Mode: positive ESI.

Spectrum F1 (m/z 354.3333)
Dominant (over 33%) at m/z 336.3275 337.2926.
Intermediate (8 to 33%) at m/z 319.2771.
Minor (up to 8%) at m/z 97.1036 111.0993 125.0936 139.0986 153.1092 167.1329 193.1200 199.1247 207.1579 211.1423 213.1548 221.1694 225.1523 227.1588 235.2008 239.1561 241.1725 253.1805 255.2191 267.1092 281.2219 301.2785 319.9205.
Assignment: Best ion formula, uncertain: C22H44NO2+. A better scan would help confirm this. Much of the strong signal is not assigned to this ion. tR 21.2 min.

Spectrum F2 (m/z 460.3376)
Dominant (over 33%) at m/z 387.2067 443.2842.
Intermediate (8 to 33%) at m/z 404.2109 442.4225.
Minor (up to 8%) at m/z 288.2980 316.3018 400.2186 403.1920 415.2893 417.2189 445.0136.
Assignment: Best ion formula, uncertain: C28H46NO4+. A better scan would help confirm this. Much of the strong signal is not assigned to this ion. tR 21.2 min.

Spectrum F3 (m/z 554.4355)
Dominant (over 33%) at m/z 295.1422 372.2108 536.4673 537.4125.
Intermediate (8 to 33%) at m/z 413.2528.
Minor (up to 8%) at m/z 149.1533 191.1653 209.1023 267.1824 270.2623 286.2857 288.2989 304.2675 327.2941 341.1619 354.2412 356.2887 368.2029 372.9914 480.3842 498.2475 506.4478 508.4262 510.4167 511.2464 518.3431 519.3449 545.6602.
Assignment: Best ion formula, uncertain: C32H60NO6+. A better scan would help confirm this. tR 21.2 min.

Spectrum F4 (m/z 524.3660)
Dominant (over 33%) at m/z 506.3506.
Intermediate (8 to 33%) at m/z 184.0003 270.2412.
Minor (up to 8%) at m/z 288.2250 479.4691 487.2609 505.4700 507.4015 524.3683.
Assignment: Best ion formula, uncertain: C26H55NO7P+. tR 21.3 min.

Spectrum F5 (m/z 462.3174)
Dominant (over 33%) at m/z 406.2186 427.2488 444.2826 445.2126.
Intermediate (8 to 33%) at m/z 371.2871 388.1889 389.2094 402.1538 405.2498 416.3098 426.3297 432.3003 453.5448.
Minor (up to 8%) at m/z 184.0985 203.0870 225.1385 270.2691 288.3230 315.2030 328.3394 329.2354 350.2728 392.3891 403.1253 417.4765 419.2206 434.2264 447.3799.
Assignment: Best ion formula, uncertain: C27H44NO5+. Much of the strong signal is not assigned to this ion. tR 21.4 min.

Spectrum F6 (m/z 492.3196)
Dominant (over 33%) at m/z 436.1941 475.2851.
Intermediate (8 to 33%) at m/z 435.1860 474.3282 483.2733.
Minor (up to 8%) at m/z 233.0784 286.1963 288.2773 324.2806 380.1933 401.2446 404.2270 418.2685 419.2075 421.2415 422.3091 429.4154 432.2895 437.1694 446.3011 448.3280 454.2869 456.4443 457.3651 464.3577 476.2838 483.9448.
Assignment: Best ion formula, uncertain: C28H47NO4P+. This ion alone may not settle the call. tR 21.6 min.

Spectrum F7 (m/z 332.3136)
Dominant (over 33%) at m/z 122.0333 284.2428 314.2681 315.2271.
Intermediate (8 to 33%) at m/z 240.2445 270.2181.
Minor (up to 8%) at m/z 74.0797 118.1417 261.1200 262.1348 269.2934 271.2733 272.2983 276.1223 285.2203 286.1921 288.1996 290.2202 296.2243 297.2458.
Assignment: Best ion formula, uncertain: C19H42NO3+. A better scan would help confirm this. tR 21.7 min.

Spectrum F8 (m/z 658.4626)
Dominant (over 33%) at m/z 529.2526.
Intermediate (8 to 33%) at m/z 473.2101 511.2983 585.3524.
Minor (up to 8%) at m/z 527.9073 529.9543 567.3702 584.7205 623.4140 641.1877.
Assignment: The ion is C39H64NO7+. A better scan would help confirm this. Much of the strong signal is not assigned to this ion. tR 21.8 min.

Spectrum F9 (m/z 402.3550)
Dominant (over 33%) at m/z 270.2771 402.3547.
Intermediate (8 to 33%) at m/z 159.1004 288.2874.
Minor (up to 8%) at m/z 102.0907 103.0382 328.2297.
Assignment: Best ion formula, uncertain: C23H48NO4+. Confidence 0.72. tR 21.8 min.
Annotated peaks: m/z 402.3547 precursor | m/z 288.2874 C17H38NO2+ | m/z 270.2771 C17H36NO+ | m/z 159.1004 C8H15O3+

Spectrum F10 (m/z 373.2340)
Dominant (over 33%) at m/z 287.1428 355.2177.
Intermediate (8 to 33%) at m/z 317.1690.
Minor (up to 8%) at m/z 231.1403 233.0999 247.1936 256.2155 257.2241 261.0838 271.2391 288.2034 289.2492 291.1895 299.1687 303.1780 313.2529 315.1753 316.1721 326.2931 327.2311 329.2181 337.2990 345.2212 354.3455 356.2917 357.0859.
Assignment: Best ion formula, uncertain: C23H33O4+. A better scan would help confirm this. Much of the strong signal is not assigned to this ion. tR 21.9 min.

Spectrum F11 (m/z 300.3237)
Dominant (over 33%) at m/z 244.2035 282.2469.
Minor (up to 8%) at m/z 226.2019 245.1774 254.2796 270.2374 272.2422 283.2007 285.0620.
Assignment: The ion is C19H42NO+. A better scan would help confirm this. Much of the strong signal is not assigned to this ion. tR 22.0 min.

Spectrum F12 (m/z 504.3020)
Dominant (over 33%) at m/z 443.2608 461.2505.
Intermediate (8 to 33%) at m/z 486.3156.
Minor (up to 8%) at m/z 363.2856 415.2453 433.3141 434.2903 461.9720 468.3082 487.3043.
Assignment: The ion is C23H48NNaO7P+. A better scan would help confirm this. Much of the strong signal is not assigned to this ion. tR 22.1 min.

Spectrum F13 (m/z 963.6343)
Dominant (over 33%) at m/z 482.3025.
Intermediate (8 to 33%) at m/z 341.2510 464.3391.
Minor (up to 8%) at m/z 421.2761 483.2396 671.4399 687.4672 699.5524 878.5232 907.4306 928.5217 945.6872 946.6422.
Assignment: Best ion formula, uncertain: C46H97N2O14P2+. A better scan would help confirm this. Confidence 0.84. tR 22.1 min.
Annotated peaks: m/z 482.3025 C33H40NO2+

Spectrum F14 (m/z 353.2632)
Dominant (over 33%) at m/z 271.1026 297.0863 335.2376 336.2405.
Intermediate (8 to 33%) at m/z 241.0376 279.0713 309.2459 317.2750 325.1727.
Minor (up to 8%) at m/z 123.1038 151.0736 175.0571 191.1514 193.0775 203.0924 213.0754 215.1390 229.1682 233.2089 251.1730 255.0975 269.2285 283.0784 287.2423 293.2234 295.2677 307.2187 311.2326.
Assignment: Best ion formula, uncertain: C19H38NaO4+. This ion alone may not settle the call. Much of the strong signal is not assigned to this ion. tR 22.3 min.

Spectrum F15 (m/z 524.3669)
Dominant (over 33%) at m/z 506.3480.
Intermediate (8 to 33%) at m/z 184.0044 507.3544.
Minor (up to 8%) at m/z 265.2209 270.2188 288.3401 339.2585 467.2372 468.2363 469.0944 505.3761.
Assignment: Best ion formula, uncertain: C26H55NO7P+. Much of the strong signal is not assigned to this ion. tR 22.4 min.

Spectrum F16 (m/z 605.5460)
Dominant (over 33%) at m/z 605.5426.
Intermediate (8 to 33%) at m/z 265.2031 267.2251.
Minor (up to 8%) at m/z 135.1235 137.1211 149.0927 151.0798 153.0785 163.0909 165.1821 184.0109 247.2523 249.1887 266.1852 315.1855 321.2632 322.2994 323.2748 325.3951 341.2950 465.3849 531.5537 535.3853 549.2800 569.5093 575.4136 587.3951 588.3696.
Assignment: The ion is C39H73O4+. A better scan would help confirm this. tR 22.4 min.

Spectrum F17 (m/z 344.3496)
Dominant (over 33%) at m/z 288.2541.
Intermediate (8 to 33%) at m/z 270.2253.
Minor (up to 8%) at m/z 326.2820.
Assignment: Best ion formula, uncertain: C21H46NO2+. Much of the strong signal is not assigned to this ion. tR 22.5 min.

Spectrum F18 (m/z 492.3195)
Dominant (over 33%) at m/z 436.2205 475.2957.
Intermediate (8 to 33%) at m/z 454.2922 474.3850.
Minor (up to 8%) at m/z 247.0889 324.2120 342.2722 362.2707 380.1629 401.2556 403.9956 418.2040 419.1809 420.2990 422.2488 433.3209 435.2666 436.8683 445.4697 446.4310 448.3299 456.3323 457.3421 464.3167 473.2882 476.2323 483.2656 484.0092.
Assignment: Best ion formula, uncertain: C28H47NO4P+. This ion alone may not settle the call. tR 22.7 min.

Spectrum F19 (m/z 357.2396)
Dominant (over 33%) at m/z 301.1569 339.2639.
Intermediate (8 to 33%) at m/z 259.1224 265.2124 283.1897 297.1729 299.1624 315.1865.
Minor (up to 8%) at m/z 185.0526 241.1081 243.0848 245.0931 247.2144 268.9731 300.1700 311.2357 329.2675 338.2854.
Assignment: The ion is C23H33O3+. A better scan would help confirm this. Much of the strong signal is not assigned to this ion. tR 22.7 min.

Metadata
Source: Homo sapiens
Instrument: LTQ Orbitrap Velos
Preparation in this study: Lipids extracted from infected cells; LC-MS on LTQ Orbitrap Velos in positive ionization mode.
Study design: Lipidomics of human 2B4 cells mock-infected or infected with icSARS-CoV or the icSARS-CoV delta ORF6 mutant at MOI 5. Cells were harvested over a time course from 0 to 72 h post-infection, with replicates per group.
This injection: strain: 2B4; method: lipidomics, positive ionization, LTQ Orbitrap Velos; treatment: mock infection; time: 36 h post-infection; material: cells; dose: MOI 5
Study: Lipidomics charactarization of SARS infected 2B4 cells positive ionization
